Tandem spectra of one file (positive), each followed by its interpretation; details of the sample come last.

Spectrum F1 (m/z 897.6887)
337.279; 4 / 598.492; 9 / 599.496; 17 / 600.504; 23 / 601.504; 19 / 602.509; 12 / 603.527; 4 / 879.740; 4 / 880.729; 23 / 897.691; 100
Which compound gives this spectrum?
Best ion formula, uncertain: C57H94NaO6+. Another ion of the same compound would help confirm this. RT 594 s.

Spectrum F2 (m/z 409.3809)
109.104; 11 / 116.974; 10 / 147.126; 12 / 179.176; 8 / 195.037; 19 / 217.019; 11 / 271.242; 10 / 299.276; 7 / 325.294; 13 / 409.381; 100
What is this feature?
Best ion formula, uncertain: C30H49+. A better scan would help confirm this. RT 595 s.

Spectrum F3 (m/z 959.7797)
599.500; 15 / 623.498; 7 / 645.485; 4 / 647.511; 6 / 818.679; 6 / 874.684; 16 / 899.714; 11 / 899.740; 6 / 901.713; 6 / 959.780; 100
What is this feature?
Best ion formula, uncertain: C61H103N2O6+. Another ion of the same compound would help confirm this. RT 597 s.
Peaks:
- 623.498: C36H67N2O6+
- 818.679: C54H90O5+•
- 874.684: C55H90N2O6+•
- 899.714: C59H95O6+ (C2H8N2 lost)
- 899.740: C59H97NO5+•
- 901.713: C58H95NO6+•
- 959.780: precursor

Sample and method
Organism: Homo sapiens
Study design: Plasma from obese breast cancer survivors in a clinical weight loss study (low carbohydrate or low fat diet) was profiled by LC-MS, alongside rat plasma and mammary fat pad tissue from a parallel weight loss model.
Run details: method: QTOF positive mode; material: plasma
Data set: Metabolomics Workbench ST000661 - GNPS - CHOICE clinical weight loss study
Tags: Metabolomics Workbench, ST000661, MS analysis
